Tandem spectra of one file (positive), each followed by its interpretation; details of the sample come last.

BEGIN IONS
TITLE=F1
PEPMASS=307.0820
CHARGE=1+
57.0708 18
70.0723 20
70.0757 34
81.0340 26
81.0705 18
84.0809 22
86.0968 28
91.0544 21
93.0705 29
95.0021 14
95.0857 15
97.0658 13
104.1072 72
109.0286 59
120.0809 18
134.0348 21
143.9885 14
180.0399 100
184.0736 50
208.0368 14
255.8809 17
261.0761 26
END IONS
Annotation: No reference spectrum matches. No formula scored well. Losses from the precursor: CH2O2 to 261.0761. Fragments with one fitting formula: 120.0809 C8H10N+, 104.1072 C5H14NO+, 95.0857 C7H11+, 93.0705 C7H9+, 91.0544 C7H7+, 86.0968 C5H12N+, 84.0809 C5H10N+, 81.0705 C6H9+, 57.0708 C4H9+. Possible markers: 120.0809 (phenylalanine immonium), 104.1072 (choline), 91.0544 (benzyl or tropylium). Retention 4.0 min.

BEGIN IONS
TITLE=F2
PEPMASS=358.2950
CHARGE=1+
58.0658 4 C3H8N+
72.0813 44 C4H10N+
85.0286 5 C4H5O2+
86.0968 13 C5H12N+
91.0545 100 C7H7+
93.0702 4 C7H9+
95.0859 5 C7H11+
104.1071 15 C5H14NO+
116.1069 24 C6H14NO+
184.0730 11
248.1637 12
266.1756 5
314.2088 12
342.1705 6
END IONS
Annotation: Best ion formula, uncertain: C20H40NO4+. Retention 4.1 min.

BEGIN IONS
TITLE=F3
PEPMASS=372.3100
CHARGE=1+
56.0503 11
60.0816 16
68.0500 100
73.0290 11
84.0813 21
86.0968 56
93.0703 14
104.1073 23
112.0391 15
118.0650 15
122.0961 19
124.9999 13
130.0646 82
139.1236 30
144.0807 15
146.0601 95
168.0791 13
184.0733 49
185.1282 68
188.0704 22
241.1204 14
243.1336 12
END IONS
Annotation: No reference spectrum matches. Ranked ion formulas (unconfirmed): C21H42NO4+ (score 0.55, explains 78%). Assuming C21H42NO4+: peaks explained: 93.0703 C7H9+, 73.0290 C3H5O2+. Retention 4.1 min.

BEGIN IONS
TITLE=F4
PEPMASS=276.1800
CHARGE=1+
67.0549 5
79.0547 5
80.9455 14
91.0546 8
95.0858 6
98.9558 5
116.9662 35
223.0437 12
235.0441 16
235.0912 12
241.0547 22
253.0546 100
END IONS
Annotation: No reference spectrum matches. No formula scored well. Fragments with one fitting formula: 95.0858 C7H11+, 91.0546 C7H7+, 79.0547 C6H7+, 67.0549 C5H7+. Retention 4.1 min.

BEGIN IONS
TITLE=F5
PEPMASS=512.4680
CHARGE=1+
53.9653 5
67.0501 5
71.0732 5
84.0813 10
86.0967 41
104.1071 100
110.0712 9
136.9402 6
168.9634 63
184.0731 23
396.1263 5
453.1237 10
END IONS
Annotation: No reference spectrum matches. No formula scored well. Fragments with one fitting formula: 104.1071 C5H14NO+, 86.0967 C5H12N+, 84.0813 C5H10N+. Possible markers: 104.1071 (choline). Retention 4.1 min.

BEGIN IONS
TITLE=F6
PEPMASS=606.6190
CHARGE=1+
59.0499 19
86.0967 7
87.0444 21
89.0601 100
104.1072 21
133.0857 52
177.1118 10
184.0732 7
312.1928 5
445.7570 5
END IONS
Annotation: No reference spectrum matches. No formula scored well. Fragments with one fitting formula: 104.1072 C5H14NO+, 89.0601 C4H9O2+, 87.0444 C4H7O2+, 86.0967 C5H12N+, 59.0499 C3H7O+. Possible markers: 104.1072 (choline), 89.0601 (polyethylene glycol unit). Retention 4.1 min.

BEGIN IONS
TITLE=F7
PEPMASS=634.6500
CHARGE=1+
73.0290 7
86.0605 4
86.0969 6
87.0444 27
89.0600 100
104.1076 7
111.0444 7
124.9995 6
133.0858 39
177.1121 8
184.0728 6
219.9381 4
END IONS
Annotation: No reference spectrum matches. No formula scored well. Fragments with one fitting formula: 104.1076 C5H14NO+, 89.0600 C4H9O2+, 87.0444 C4H7O2+, 86.0969 C5H12N+, 73.0290 C3H5O2+. Possible markers: 89.0600 (polyethylene glycol unit). Retention 4.1 min.

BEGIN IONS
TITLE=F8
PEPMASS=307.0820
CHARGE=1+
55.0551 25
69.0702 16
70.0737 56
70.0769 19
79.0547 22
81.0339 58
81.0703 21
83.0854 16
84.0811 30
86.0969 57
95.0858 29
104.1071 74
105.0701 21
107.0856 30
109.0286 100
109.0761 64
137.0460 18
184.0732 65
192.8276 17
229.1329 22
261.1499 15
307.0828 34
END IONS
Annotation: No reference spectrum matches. No formula scored well. Fragments with one fitting formula: 107.0856 C8H11+, 105.0701 C8H9+, 104.1071 C5H14NO+, 95.0858 C7H11+, 86.0969 C5H12N+, 84.0811 C5H10N+, 83.0854 C6H11+, 81.0703 C6H9+, 79.0547 C6H7+, 69.0702 C5H9+, 55.0551 C4H7+. Possible markers: 104.1071 (choline), 84.0811 (lysine or pipecolate immonium). Retention 4.1 min.

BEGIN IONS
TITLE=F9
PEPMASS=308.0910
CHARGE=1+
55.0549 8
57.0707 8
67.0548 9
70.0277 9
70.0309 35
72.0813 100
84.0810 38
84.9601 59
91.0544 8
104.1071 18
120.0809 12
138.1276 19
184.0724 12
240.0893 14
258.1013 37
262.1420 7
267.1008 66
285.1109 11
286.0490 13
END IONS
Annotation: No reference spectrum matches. No formula scored well. Fragments with one fitting formula: 120.0809 C8H10N+, 104.1071 C5H14NO+, 91.0544 C7H7+, 84.0810 C5H10N+, 72.0813 C4H10N+, 70.0277 C3H4NO+, 67.0548 C5H7+, 57.0707 C4H9+, 55.0549 C4H7+. Possible markers: 104.1071 (choline), 84.0810 (lysine or pipecolate immonium). Retention 4.1 min.

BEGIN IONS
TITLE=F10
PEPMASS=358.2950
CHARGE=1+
69.0704 6 C5H9+
70.0657 9 C4H8N+
72.0812 57 C4H10N+
79.0544 6 C6H7+
81.0706 10 C6H9+
83.0862 5 C6H11+
84.0811 12 C5H10N+
86.0970 6 C5H12N+
91.0546 100 C7H7+
102.0917 25 C5H12NO+
104.1072 12 C5H14NO+
105.0703 5 C8H9+
110.0727 5
114.0559 5 C5H8NO2+
116.1073 28 C6H14NO+
124.9997 8
184.0734 7
187.9224 5
218.1298 6
248.1628 8
259.7656 7
266.1734 6
END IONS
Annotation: Best ion formula, uncertain: C20H40NO4+. Retention 4.1 min.

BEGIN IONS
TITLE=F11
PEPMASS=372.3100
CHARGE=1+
67.0546 18 C5H7+
68.0499 83 C4H6N+
72.0813 15 C4H10N+
84.0813 14 C5H10N+
86.0967 83 C5H12N+
104.1073 32 C5H14NO+
112.0396 18 C5H6NO2+
118.0650 17 C8H8N+
122.0964 13 C8H12N+
130.0649 68 C9H8N+
139.1228 50
144.0810 15 C10H10N+
146.0598 84
168.0805 18
169.0758 13
184.0728 20
185.1286 100
188.0707 34
197.1284 19
243.1338 33
275.0567 16
331.0828 17
END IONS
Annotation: Best ion formula, uncertain: C21H42NO4+. A better scan would help confirm this. Retention 4.1 min.

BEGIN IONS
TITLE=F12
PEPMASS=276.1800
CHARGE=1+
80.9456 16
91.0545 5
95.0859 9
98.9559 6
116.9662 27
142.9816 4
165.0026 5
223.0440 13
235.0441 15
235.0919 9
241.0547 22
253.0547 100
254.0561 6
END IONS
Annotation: Best ion formula, uncertain: C13H26NO5+. The call may need more than this one scan. Much of the strong signal is not assigned to this ion. Retention 4.1 min.

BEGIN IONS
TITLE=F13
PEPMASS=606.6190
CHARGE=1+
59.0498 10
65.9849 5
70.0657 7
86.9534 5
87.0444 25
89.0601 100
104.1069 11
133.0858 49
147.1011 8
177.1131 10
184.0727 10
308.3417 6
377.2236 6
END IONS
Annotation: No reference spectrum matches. No formula scored well. Fragments with one fitting formula: 104.1069 C5H14NO+, 89.0601 C4H9O2+, 87.0444 C4H7O2+, 70.0657 C4H8N+, 59.0498 C3H7O+. Possible markers: 89.0601 (polyethylene glycol unit). Retention 4.1 min.

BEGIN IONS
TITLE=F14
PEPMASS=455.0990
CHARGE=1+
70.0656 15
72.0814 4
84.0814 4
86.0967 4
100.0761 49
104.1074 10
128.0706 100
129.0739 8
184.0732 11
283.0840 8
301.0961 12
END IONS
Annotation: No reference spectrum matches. No formula scored well. Fragments with one fitting formula: 104.1074 C5H14NO+, 70.0656 C4H8N+. Possible markers: 70.0656 (proline immonium). Retention 4.1 min.

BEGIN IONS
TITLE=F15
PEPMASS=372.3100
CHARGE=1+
67.0548 12 C5H7+
68.0500 61 C4H6N+
69.0704 15 C5H9+
70.0654 10 C4H8N+
84.0814 11 C5H10N+
85.0287 29 C4H5O2+
86.0968 47 C5H12N+
95.0607 15
104.1072 12 C5H14NO+
112.0396 13 C5H6NO2+
118.0651 35 C8H8N+
122.0959 33 C8H12N+
130.0651 42 C9H8N+
137.0455 15
139.1226 36
144.0803 18 C10H10N+
146.0598 61
168.0803 17
184.0729 18
185.1284 100
188.0704 18
275.0576 17
END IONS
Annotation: Best ion formula, uncertain: C21H42NO4+. A better scan would help confirm this. Retention 4.1 min.

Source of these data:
Organism or sample type: Papio
Mass spectrometer: Q Exactive
Preparation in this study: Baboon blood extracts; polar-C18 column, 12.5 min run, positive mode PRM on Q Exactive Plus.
Material: blood
Method: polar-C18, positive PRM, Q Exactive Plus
Data set: Massive UTEP BB Pos PRM 04192019
